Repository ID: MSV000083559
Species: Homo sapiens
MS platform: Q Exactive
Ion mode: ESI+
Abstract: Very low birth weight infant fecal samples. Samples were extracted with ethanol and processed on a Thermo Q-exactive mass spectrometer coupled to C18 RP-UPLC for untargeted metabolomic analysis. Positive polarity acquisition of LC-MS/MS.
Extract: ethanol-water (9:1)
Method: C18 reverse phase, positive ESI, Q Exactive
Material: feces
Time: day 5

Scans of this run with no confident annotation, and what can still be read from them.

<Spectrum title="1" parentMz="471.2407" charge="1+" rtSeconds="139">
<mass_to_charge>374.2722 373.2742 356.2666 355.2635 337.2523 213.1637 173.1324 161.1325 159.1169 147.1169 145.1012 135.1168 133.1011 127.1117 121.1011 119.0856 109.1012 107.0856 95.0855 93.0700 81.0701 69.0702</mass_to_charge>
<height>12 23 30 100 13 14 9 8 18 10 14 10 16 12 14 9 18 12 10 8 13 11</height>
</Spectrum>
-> Tentative composition C24H39O7S+. Likely class: Steroids and steroid derivatives.
Assigned peaks: 69.0702 C5H9+ | 81.0701 C6H9+ | 93.0700 C7H9+ | 95.0855 C7H11+ | 107.0856 C8H11+ | 109.1012 C8H13+ | 119.0856 C9H11+ | 121.1011 C9H13+ | 127.1117 C8H15O+ | 133.1011 C10H13+ | 135.1168 C10H15+ | 145.1012 C11H13+ | 147.1169 C11H15+ | 159.1169 C12H15+ | 161.1325 C12H17+ | 173.1324 C13H17+ | 213.1637 C16H21+ | 373.2742 C24H37O3+ (loss of H2O4S)

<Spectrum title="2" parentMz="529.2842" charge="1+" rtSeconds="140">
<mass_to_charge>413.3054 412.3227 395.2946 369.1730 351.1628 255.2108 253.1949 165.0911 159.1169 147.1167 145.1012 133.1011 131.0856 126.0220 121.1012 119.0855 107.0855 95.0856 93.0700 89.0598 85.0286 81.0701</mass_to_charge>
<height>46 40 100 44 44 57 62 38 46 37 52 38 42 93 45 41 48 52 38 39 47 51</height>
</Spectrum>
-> By mass alone: 159.1169 C12H15+, 147.1167 C11H15+, 145.1012 C11H13+, 133.1011 C10H13+, 131.0856 C10H11+, 121.1012 C9H13+, 119.0855 C9H11+, 107.0855 C8H11+, 95.0856 C7H11+, 93.0700 C7H9+, 89.0598 C4H9O2+, 85.0286 C4H5O2+, 81.0701 C6H9+. Commonly read as 89.0598 (polyethylene glycol unit), though other structures fit.

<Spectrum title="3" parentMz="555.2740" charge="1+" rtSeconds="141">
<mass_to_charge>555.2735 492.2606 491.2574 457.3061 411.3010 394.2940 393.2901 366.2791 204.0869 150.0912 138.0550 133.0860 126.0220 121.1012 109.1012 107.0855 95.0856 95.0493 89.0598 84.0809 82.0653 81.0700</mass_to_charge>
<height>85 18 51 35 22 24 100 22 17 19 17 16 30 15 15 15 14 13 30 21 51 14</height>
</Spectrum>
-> Losses from the precursor: CH2O2 + H2O to 491.2574. By mass alone: 121.1012 C9H13+, 109.1012 C8H13+, 107.0855 C8H11+, 95.0856 C7H11+, 89.0598 C4H9O2+, 84.0809 C5H10N+, 82.0653 C5H8N+, 81.0700 C6H9+. Commonly read as 89.0598 (polyethylene glycol unit), 84.0809 (lysine or pipecolate immonium), though other structures fit.

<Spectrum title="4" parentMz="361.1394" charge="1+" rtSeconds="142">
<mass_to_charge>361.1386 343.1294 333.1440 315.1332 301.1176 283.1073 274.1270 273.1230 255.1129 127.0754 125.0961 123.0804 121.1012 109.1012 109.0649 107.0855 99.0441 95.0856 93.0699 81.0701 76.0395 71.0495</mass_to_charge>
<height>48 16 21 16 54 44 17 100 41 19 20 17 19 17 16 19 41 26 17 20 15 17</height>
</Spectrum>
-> Tentative composition C18H21N2O6+.
Assigned peaks: 71.0495 C4H7O+ | 76.0395 C2H6NO2+ | 81.0701 C6H9+ | 93.0699 C7H9+ | 95.0856 C7H11+ | 99.0441 C5H7O2+ | 107.0855 C8H11+ | 109.0649 C7H9O+ | 109.1012 C8H13+ | 121.1012 C9H13+ | 123.0804 C8H11O+ | 125.0961 C8H13O+ | 127.0754 C7H11O2+ | 255.1129 C15H15N2O2+ | 273.1230 C15H17N2O3+ (loss of C3H4O3) | 283.1073 C16H15N2O3+ (loss of C2H6O3) | 301.1176 C16H17N2O4+ (loss of C2H4O2) | 315.1332 C17H19N2O4+ (loss of CH2O2) | 333.1440 C17H21N2O5+ (loss of CO) | 343.1294 C18H19N2O5+ (loss of H2O) | 361.1386 C18H21N2O6+ precursor

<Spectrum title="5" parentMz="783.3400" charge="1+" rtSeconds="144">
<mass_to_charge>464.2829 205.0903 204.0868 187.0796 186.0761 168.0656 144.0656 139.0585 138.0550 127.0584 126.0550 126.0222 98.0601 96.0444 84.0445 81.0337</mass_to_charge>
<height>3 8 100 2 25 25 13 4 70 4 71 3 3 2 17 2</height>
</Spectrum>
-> By mass alone: 144.0656 C6H10NO3+, 84.0445 C4H6NO+. Commonly read as 84.0445 (glutamate or glutamine fragment), though other structures fit.

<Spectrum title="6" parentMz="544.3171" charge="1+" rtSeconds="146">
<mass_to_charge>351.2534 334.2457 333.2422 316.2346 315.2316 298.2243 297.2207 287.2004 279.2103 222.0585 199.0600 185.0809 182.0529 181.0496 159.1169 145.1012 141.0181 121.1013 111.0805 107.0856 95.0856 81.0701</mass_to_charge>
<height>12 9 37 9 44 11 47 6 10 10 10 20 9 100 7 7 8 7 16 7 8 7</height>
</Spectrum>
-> By mass alone: 159.1169 C12H15+, 145.1012 C11H13+, 121.1013 C9H13+, 107.0856 C8H11+, 95.0856 C7H11+, 81.0701 C6H9+.

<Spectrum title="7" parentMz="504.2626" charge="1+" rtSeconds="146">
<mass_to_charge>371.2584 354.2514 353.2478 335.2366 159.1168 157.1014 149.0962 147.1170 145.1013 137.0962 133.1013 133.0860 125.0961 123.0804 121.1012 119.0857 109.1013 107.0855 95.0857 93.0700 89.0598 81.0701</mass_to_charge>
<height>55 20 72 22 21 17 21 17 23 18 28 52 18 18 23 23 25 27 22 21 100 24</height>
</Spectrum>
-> Tentative composition C24H42NO8S+.
Assigned peaks: 81.0701 C6H9+ | 89.0598 C4H9O2+ | 93.0700 C7H9+ | 95.0857 C7H11+ | 107.0855 C8H11+ | 109.1013 C8H13+ | 119.0857 C9H11+ | 121.1012 C9H13+ | 123.0804 C8H11O+ | 125.0961 C8H13O+ | 133.0860 C6H13O3+ | 133.1013 C10H13+ | 137.0962 C9H13O+ | 145.1013 C11H13+ | 147.1170 C11H15+ | 149.0962 C10H13O+ | 157.1014 C12H13+ | 159.1168 C12H15+

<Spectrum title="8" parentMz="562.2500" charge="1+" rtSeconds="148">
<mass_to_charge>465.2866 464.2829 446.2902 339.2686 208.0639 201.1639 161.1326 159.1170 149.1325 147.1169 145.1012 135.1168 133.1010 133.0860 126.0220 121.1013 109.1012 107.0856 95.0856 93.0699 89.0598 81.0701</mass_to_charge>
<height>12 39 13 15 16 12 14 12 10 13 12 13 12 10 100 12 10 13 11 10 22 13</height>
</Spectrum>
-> By mass alone: 161.1326 C12H17+, 159.1170 C12H15+, 149.1325 C11H17+, 147.1169 C11H15+, 145.1012 C11H13+, 135.1168 C10H15+, 133.1010 C10H13+, 121.1013 C9H13+, 109.1012 C8H13+, 107.0856 C8H11+, 95.0856 C7H11+, 93.0699 C7H9+, 89.0598 C4H9O2+, 81.0701 C6H9+. Commonly read as 89.0598 (polyethylene glycol unit), though other structures fit.

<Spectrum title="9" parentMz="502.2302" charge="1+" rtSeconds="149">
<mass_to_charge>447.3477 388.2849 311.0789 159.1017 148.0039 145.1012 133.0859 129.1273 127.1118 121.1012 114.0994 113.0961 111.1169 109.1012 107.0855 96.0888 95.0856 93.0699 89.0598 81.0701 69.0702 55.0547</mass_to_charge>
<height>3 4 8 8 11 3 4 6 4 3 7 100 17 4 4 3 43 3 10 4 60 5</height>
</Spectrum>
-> By mass alone: 111.1169 C8H15+, 95.0856 C7H11+, 89.0598 C4H9O2+, 69.0702 C5H9+. Formula candidates: C23H36NO11+ (86% of fragment height).

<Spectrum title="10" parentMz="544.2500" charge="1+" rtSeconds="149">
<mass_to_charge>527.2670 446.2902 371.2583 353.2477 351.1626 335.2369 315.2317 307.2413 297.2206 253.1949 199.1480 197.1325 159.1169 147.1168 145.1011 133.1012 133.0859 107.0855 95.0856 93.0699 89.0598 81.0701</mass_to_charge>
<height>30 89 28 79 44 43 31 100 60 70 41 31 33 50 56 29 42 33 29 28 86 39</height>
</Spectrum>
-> By mass alone: 159.1169 C12H15+, 147.1168 C11H15+, 145.1011 C11H13+, 133.1012 C10H13+, 107.0855 C8H11+, 95.0856 C7H11+, 93.0699 C7H9+, 89.0598 C4H9O2+, 81.0701 C6H9+. Commonly read as 89.0598 (polyethylene glycol unit), though other structures fit.

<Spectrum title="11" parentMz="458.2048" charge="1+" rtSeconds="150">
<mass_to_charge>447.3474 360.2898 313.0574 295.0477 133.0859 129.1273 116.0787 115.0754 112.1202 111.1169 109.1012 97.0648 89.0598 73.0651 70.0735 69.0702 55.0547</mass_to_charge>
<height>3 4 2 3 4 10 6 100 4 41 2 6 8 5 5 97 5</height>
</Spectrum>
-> C21H32NO10+; most likely C21H28O10 as [M+NH4]+. No structure assigned. A better scan would help confirm this.
Assigned peaks: 55.0547 C4H7+ | 69.0702 C5H9+ | 73.0651 C4H9O+ | 89.0598 C4H9O2+ | 97.0648 C6H9O+ | 111.1169 C8H15+ | 115.0754 C6H11O2+ | 129.1273 C8H17O+
Possible structures for C21H28O10 [M+NH4]+ (probability): C=CCc1ccc(OC2OC(COC(=O)CC(C)(O)CC(=O)O)C(O)C(O)C2O)cc1 (in silico): 0.08 | Longumoside B, CC(CC(=O)O)(CC(=O)O)OCC1OC(OCC=Cc2ccccc2)C(O)C(O)C1O: 0.04 | none of these: 0.88

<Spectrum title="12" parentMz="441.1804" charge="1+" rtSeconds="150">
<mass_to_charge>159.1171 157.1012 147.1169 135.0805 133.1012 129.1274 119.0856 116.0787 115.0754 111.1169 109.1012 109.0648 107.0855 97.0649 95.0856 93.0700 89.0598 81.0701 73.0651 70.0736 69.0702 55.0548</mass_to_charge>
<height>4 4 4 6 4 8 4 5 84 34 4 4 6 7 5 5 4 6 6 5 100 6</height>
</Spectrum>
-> By mass alone: 111.1169 C8H15+, 107.0855 C8H11+, 95.0856 C7H11+, 81.0701 C6H9+, 69.0702 C5H9+, 55.0548 C4H7+.

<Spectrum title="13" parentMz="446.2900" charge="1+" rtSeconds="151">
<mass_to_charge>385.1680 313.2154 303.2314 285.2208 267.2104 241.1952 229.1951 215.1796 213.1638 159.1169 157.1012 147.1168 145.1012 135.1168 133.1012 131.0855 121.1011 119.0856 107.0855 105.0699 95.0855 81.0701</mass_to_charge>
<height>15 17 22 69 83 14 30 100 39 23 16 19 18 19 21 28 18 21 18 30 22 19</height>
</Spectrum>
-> Tentative composition C26H40NO5+.
Assigned peaks: 81.0701 C6H9+ | 95.0855 C7H11+ | 105.0699 C8H9+ | 107.0855 C8H11+ | 119.0856 C9H11+ | 121.1011 C9H13+ | 131.0855 C10H11+ | 133.1012 C10H13+ | 135.1168 C10H15+ | 145.1012 C11H13+ | 147.1168 C11H15+ | 157.1012 C12H13+ | 159.1169 C12H15+ | 213.1638 C16H21+ | 215.1796 C16H23+ | 229.1951 C17H25+ | 241.1952 C18H25+ | 267.2104 C20H27+ | 285.2208 C20H29O+ | 303.2314 C20H31O2+ | 313.2154 C21H29O2+

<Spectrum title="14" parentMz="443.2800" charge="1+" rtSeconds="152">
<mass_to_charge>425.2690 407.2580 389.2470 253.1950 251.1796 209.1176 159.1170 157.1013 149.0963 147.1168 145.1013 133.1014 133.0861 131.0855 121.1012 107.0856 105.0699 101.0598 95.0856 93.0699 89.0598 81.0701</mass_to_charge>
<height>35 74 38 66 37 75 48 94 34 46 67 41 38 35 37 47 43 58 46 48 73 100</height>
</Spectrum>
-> C27H39O5+; most likely C27H38O5 as [M+H]+. No structure assigned.
Assigned peaks: 81.0701 C6H9+ | 93.0699 C7H9+ | 95.0856 C7H11+ | 101.0598 C5H9O2+ | 105.0699 C8H9+ | 107.0856 C8H11+ | 121.1012 C9H13+ | 131.0855 C10H11+ | 133.1014 C10H13+ | 145.1013 C11H13+ | 147.1168 C11H15+ | 149.0963 C10H13O+ | 157.1013 C12H13+ | 159.1170 C12H15+ | 209.1176 C12H17O3+ | 251.1796 C19H23+ | 253.1950 C19H25+ | 389.2470 C27H33O2+ (loss of 3 H2O) | 407.2580 C27H35O3+ (loss of 2 H2O) | 425.2690 C27H37O4+ (loss of H2O)

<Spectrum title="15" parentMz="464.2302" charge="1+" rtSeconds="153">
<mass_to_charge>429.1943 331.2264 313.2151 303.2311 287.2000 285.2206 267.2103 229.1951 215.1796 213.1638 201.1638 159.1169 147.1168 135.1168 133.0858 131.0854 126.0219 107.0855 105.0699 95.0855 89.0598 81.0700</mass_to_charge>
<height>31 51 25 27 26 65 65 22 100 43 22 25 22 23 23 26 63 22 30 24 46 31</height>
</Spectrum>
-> Losses from the precursor: H2O + NH3 to 429.1943. By mass alone: 159.1169 C12H15+, 147.1168 C11H15+, 135.1168 C10H15+, 131.0854 C10H11+, 107.0855 C8H11+, 105.0699 C8H9+, 95.0855 C7H11+, 89.0598 C4H9O2+, 81.0700 C6H9+. Commonly read as 89.0598 (polyethylene glycol unit), though other structures fit. Formula candidates: C24H34NO8+ (93% of fragment height).

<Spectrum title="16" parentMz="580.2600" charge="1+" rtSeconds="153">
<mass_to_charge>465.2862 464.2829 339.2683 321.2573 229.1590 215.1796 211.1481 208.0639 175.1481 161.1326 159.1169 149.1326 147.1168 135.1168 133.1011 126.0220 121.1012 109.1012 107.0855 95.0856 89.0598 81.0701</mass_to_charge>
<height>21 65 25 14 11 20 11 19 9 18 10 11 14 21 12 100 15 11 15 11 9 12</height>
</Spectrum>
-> Tentatively taurodeoxycholic acid 3-sulfate, CC(CCC(=O)NCCS(=O)(=O)O)C1CCC2C3CCC4CC(OS(=O)(=O)O)CCC4(C)C3CC(O)C12C (C26H45NO9S2, [M+H]+). Likely class: Steroids and steroid derivatives.
Assigned peaks: 81.0701 C6H9+ | 89.0598 C4H9O2+ | 95.0856 C7H11+ | 107.0855 C8H11+ | 109.1012 C8H13+ | 121.1012 C9H13+ | 126.0220 C2H8NO3S+ | 133.1011 C10H13+ | 135.1168 C10H15+ | 147.1168 C11H15+ | 149.1326 C11H17+ | 159.1169 C12H15+ | 161.1326 C12H17+ | 175.1481 C13H19+ | 208.0639 C7H14NO4S+ | 211.1481 C16H19+ | 215.1796 C16H23+ | 229.1590 C16H21O+ | 321.2573 C24H33+ | 339.2683 C24H35O+
Possible structures for C26H45NO9S2 [M+H]+ (probability): taurodeoxycholic acid 3-sulfate, CC(CCC(=O)NCCS(=O)(=O)O)C1CCC2C3CCC4CC(OS(=O)(=O)O)CCC4(C)C3CC(O)C12C: 0.56 | Taurochenodeoxycholic acid 7-sulfate, CC(CCC(=O)NCCS(=O)(=O)O)C1CCC2C3C(OS(=O)(=O)O)CC4CC(O)CCC4(C)C3CCC12C: 0.04 | none of these: 0.40

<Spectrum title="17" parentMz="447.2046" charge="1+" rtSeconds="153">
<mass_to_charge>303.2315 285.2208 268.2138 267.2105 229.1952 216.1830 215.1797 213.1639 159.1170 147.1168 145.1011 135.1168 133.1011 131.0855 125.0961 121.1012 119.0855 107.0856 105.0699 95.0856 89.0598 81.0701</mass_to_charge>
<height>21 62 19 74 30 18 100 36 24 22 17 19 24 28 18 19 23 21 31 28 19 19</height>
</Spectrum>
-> Tentative composition C21H35O8S+. Another ion of the same compound would help confirm this.
Assigned peaks: 81.0701 C6H9+ | 89.0598 C4H9O2+ | 95.0856 C7H11+ | 105.0699 C8H9+ | 107.0856 C8H11+ | 119.0855 C9H11+ | 121.1012 C9H13+ | 125.0961 C8H13O+ | 131.0855 C10H11+ | 133.1011 C10H13+ | 135.1168 C10H15+ | 145.1011 C11H13+ | 147.1168 C11H15+ | 159.1170 C12H15+ | 213.1639 C16H21+ | 215.1797 C16H23+ | 229.1952 C17H25+ | 267.2105 C20H27+ | 285.2208 C20H29O+ | 303.2315 C20H31O2+

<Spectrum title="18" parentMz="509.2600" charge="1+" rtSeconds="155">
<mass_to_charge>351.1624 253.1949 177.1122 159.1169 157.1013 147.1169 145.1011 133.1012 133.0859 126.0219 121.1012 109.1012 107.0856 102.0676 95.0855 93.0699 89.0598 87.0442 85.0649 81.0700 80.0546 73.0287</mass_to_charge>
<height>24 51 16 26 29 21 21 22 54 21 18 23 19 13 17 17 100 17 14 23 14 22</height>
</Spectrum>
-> By mass alone: 159.1169 C12H15+, 157.1013 C12H13+, 147.1169 C11H15+, 145.1011 C11H13+, 133.1012 C10H13+, 121.1012 C9H13+, 109.1012 C8H13+, 107.0856 C8H11+, 95.0855 C7H11+, 93.0699 C7H9+, 89.0598 C4H9O2+, 87.0442 C4H7O2+, 81.0700 C6H9+, 73.0287 C3H5O2+. Commonly read as 89.0598 (polyethylene glycol unit), though other structures fit. Formula candidates: C23H41O12+ (95% of fragment height).

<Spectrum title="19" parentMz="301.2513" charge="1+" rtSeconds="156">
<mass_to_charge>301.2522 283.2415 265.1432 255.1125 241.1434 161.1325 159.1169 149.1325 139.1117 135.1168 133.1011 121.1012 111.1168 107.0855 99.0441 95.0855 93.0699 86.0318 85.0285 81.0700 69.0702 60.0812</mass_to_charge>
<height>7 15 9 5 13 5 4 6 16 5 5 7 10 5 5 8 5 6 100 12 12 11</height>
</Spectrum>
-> C21H33O+; most likely C21H32O as [M+H]+. No structure assigned. Some main peaks are unassigned, so the spectrum may be mixed.

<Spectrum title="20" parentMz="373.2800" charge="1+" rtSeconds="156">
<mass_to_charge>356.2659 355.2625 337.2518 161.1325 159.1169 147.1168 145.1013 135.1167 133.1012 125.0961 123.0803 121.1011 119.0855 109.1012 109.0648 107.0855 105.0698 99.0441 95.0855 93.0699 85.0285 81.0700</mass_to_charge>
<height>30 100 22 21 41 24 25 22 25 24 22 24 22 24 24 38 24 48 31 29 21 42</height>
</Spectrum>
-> By mass alone: 161.1325 C12H17+, 159.1169 C12H15+, 147.1168 C11H15+, 145.1013 C11H13+, 135.1167 C10H15+, 133.1012 C10H13+, 121.1011 C9H13+, 119.0855 C9H11+, 109.1012 C8H13+, 107.0855 C8H11+, 105.0698 C8H9+, 95.0855 C7H11+, 93.0699 C7H9+, 85.0285 C4H5O2+, 81.0700 C6H9+.

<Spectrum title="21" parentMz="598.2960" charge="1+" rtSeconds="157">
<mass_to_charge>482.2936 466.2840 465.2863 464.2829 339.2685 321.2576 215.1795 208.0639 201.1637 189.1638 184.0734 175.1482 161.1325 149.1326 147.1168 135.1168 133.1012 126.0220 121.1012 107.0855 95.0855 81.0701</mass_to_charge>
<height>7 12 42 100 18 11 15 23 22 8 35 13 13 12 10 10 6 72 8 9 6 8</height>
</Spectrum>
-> By mass alone: 161.1325 C12H17+, 149.1326 C11H17+, 147.1168 C11H15+, 135.1168 C10H15+, 133.1012 C10H13+, 121.1012 C9H13+, 107.0855 C8H11+, 95.0855 C7H11+, 81.0701 C6H9+.

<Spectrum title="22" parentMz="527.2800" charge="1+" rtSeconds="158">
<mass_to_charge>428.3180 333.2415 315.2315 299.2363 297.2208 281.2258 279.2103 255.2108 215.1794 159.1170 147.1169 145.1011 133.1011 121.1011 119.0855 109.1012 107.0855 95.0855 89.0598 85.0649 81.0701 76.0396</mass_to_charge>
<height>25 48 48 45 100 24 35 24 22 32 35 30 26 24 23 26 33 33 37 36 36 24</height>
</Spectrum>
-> By mass alone: 159.1170 C12H15+, 147.1169 C11H15+, 145.1011 C11H13+, 133.1011 C10H13+, 121.1011 C9H13+, 119.0855 C9H11+, 109.1012 C8H13+, 107.0855 C8H11+, 95.0855 C7H11+, 89.0598 C4H9O2+, 81.0701 C6H9+, 76.0396 C2H6NO2+. Commonly read as 89.0598 (polyethylene glycol unit), though other structures fit.
